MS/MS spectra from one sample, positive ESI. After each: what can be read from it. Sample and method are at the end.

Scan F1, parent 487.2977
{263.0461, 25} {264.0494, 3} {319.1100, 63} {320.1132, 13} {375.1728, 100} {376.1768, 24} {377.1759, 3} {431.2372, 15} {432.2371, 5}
Tentatively CC(C)(C)c1cc2c(c(C(C)(C)C)c1)OP(=O)(O)Oc1c(cc(C(C)(C)C)cc1C(C)(C)C)C2 (C29H43O4P, [M+H]+). Class: Organic phosphoric acids and derivatives. Confidence 0.53. Observed at 7.6 min.
Ranked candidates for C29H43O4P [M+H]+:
  CC(C)(C)c1cc2c(c(C(C)(C)C)c1)OP(=O)(O)Oc1c(cc(C(C)(C)C)cc1C(C)(C)C)C2 0.53
  CC(C)(C)c1ccc2c(C(C)(C)C)c1Cc1c(C(C)(C)C)ccc(c1C(C)(C)C)OP(=O)(O)O2 0.04
  COP1(=O)Oc2c(cc(C(C)(C)C)cc2C(C)(C)C)-c2cc(C(C)(C)C)cc(C(C)(C)C)c2O1 0.04
  CC(C)(C)c1cc2c(c(C(C)(C)C)c1)Cc1c(cc(C(C)(C)C)cc1C(C)(C)C)OP(=O)(O)O2 0.04
  not listed 0.35

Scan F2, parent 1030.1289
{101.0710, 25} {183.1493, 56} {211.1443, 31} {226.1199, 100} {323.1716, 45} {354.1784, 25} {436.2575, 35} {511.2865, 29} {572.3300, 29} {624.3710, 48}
Fragments with one fitting formula: 101.0710 C4H9N2O+. Observed at 5.1 min.

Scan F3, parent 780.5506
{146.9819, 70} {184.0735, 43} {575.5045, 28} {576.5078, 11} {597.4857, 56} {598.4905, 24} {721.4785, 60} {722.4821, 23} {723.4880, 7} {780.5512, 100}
Neutral losses: C3H9N to 721.4785. Tentatively the lipid PC 34:2 (C42H80NO8P, [M+Na]+). Confidence 0.61. Observed at 8.4 min.

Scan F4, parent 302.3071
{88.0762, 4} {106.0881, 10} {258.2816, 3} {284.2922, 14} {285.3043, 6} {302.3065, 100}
The ion is C18H40NO2+. This scan alone may not settle the call. Observed at 5.9 min.

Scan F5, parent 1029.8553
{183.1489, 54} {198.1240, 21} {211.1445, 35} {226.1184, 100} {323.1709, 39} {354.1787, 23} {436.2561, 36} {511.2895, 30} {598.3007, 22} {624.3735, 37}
No confident match or formula. Observed at 5.1 min.

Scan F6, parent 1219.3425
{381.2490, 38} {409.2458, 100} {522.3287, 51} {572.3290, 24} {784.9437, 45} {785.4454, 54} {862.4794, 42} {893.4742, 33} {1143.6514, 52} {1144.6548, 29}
No annotation. Observed at 4.6 min.

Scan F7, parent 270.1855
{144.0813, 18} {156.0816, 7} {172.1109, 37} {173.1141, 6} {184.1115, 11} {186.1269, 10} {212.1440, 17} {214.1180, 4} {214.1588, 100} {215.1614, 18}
C18H24NO+; most likely C18H23NO as [M+H]+. No structure assigned. Confidence 0.90. Observed at 7.1 min.

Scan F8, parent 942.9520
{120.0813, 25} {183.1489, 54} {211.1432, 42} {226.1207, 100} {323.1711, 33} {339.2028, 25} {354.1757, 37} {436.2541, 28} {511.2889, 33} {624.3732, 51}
Fragments with one fitting formula: 120.0813 C8H10N+. Often a marker: 120.0813 (phenylalanine immonium); isomers are possible. Observed at 5.1 min.

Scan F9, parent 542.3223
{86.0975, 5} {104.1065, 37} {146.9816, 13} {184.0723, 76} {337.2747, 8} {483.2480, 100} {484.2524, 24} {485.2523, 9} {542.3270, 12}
Neutral losses: C3H9N to 483.2480. Probably LPC 18:2, C26H50NO7P, as [M+Na]+. Confidence 0.81. Observed at 6.3 min.

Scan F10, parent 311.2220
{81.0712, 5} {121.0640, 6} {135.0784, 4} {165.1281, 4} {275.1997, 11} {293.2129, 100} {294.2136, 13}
Neutral losses: 2 H2O to 275.1997. The ion is C18H31O4+. This scan alone may not settle the call. Observed at 6.2 min.

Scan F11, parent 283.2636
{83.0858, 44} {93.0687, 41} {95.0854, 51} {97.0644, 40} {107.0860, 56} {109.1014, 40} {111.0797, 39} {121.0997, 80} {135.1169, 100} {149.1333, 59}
C18H35O2+; most likely C18H34O2 as [M+H]+. No structure assigned. Confidence 0.84. Observed at 8.5 min.

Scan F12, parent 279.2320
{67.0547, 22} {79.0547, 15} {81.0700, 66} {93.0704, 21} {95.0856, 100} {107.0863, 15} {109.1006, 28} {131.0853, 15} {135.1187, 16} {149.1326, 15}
Probably FA 18:3, C18H30O2, as [M+H]+. Confidence 0.81. Observed at 6.6 min.

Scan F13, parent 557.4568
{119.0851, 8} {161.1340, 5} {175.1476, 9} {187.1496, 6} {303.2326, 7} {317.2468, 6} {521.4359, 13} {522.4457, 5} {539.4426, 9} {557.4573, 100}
Neutral losses: 2 H2O to 521.4359. Best ion formula, uncertain: C36H61O4+. Confidence 0.81. Observed at 6.6 min.

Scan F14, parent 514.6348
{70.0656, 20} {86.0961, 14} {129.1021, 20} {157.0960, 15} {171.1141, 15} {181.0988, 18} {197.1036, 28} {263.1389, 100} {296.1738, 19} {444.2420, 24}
Fragments with one fitting formula: 129.1021 C6H13N2O+, 86.0961 C5H12N+, 70.0656 C4H8N+. Often a marker: 70.0656 (proline immonium); isomers are possible. Observed at 3.8 min.

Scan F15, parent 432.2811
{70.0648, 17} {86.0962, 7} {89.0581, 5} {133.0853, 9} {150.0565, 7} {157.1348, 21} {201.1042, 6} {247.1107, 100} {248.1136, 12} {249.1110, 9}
The ion is C18H42NO10+. This scan alone may not settle the call. Much of the strong signal is not assigned to this ion. Observed at 3.0 min.

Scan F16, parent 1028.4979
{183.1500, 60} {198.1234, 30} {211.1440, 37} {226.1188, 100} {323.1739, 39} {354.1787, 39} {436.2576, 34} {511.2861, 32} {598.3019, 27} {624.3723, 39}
Not annotated. Observed at 5.1 min.

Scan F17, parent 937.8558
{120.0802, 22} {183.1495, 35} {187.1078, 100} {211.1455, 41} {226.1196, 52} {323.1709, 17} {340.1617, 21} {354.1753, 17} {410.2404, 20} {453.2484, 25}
No annotation. Observed at 5.1 min.

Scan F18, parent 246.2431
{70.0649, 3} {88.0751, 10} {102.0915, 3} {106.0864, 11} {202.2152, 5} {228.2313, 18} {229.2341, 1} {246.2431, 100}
Neutral losses: H2O to 228.2313. The ion is C14H32NO2+. Class: Fatty Acyls. Confidence 1.00. Observed at 4.5 min.

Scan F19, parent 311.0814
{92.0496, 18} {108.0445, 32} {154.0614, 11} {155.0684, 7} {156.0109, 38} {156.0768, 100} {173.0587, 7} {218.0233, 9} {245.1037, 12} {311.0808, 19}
[M+H]+ of C12H14N4O4S, probably Sulfadimethoxine, COc1cc(NS(=O)(=O)c2ccc(N)cc2)nc(OC)n1. Class: Benzene and substituted derivatives. Confidence 0.79. Observed at 3.9 min.
Ranked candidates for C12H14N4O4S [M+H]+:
  Sulfadimethoxine, COc1cc(NS(=O)(=O)c2ccc(N)cc2)nc(OC)n1 0.79
  sulphamoprine, COc1cc(OC)nc(NS(=O)(=O)c2ccc(N)cc2)n1 0.09
  Sulfadoxine, COc1ncnc(NS(=O)(=O)c2ccc(N)cc2)c1OC 0.05
  not listed 0.07

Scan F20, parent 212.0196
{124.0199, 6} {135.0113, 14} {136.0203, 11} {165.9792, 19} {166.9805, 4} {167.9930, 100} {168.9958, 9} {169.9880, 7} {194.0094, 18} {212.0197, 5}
Neutral losses: H2O to 194.0094. Best ion formula, uncertain: C9H10NOS2+. This spectrum alone may not be enough to confirm it. Confidence 0.71. Observed at 4.3 min.
Ranked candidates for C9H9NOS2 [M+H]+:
  2-(1,3-benzothiazol-2-ylsulfanyl)ethanol, OCCSc1nc2ccccc2s1 0.45
  not listed 0.55

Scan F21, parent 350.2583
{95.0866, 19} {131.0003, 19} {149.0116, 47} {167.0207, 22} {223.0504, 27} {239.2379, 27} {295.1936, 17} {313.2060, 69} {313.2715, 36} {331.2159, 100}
No annotation. Observed at 7.9 min.

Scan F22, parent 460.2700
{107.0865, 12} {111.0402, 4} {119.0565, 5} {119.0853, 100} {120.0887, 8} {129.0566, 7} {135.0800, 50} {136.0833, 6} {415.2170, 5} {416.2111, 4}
Fragments with one fitting formula: 119.0853 C9H11+. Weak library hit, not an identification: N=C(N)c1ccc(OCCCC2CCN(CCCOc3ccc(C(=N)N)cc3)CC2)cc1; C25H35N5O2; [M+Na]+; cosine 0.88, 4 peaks. Observed at 5.8 min.

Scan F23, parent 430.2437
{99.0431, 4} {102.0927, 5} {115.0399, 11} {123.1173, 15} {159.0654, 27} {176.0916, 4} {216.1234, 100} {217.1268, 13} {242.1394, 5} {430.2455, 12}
[M+H]+ of C21H35NO8, probably COC(=O)CCC(=O)OCCN1C(C)(C)CC(OC(=O)CCC(=O)OC)CC1(C)C. Class: Carboxylic acids and derivatives. Confidence 0.78. Observed at 3.4 min.
Ranked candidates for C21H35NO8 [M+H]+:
  COC(=O)CCC(=O)OCCN1C(C)(C)CC(OC(=O)CCC(=O)OC)CC1(C)C 0.78
  not listed 0.22

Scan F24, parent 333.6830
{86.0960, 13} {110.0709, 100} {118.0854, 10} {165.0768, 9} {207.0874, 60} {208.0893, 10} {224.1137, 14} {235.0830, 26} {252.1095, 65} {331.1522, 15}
Fragments with one fitting formula: 110.0709 C5H8N3+, 86.0960 C5H12N+. Often a marker: 110.0709 (histidine immonium); isomers are possible. Observed at 2.7 min.

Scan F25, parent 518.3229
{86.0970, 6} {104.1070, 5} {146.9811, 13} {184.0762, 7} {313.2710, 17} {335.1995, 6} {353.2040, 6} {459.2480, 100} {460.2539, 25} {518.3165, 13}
Neutral losses: C3H9N to 459.2480. Tentatively the lipid LPC 16:0 (C24H50NO7P, [M+Na]+). Confidence 0.60. Observed at 6.5 min.

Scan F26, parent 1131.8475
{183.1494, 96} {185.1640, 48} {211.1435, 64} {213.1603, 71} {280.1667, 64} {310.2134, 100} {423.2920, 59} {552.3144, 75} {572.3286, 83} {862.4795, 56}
Unassigned. Observed at 4.6 min.

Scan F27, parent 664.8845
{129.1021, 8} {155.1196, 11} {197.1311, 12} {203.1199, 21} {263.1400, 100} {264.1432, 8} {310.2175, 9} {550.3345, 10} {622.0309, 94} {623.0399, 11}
Fragments with one fitting formula: 129.1021 C6H13N2O+. Observed at 4.0 min.

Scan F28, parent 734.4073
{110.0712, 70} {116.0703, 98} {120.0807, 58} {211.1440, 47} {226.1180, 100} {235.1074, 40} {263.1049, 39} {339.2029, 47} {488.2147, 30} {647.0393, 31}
Fragments with one fitting formula: 120.0807 C8H10N+, 116.0703 C5H10NO2+, 110.0712 C5H8N3+. Often a marker: 120.0807 (phenylalanine immonium), 110.0712 (histidine immonium); isomers are possible. Observed at 4.4 min.

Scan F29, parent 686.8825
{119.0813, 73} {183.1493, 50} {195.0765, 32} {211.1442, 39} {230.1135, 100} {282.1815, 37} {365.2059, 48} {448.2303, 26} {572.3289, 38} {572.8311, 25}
Fragments with one fitting formula: 119.0813 C4H11N2O2+. Observed at 3.4 min.

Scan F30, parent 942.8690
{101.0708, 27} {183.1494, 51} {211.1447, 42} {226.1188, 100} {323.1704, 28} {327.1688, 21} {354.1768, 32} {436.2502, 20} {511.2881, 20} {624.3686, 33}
Fragments with one fitting formula: 101.0708 C4H9N2O+. Observed at 5.1 min.

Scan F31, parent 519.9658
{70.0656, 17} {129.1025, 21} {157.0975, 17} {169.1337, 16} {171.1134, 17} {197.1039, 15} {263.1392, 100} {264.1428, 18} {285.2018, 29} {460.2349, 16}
Fragments with one fitting formula: 171.1134 C8H15N2O2+, 169.1337 C9H17N2O+, 157.0975 C7H13N2O2+, 129.1025 C6H13N2O+, 70.0656 C4H8N+. Often a marker: 70.0656 (proline immonium); isomers are possible. Observed at 3.6 min.

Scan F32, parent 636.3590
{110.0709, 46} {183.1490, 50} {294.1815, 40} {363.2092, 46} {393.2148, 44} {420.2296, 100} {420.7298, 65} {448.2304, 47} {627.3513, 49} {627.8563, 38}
Fragments with one fitting formula: 110.0709 C5H8N3+. Often a marker: 110.0709 (histidine immonium); isomers are possible. Observed at 3.4 min.

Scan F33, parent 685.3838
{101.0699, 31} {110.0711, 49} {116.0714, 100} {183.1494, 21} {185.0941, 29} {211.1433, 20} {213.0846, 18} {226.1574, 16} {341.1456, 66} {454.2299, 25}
Fragments with one fitting formula: 110.0711 C5H8N3+. Often a marker: 110.0711 (histidine immonium); isomers are possible. Observed at 4.4 min.

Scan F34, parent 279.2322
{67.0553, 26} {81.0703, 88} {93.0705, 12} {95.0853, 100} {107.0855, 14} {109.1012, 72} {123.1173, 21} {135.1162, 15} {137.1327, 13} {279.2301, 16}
Probably FA 18:3, C18H30O2, as [M+H]+. Confidence 0.81. Observed at 7.7 min.

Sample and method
Sample origin: Homo sapiens
Acquired on: maXis
Preparation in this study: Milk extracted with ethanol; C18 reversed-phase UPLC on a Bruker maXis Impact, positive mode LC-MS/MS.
Study design: Human breast milk from mothers of late preterm infants was profiled by untargeted metabolomics.
Run details: clinical group: healthy; method: C18 RP-UPLC, positive mode, Bruker maXis Impact; extract: ethanol; material: breast milk
Tags: SEED, untargeted metabolomics, human breast milk
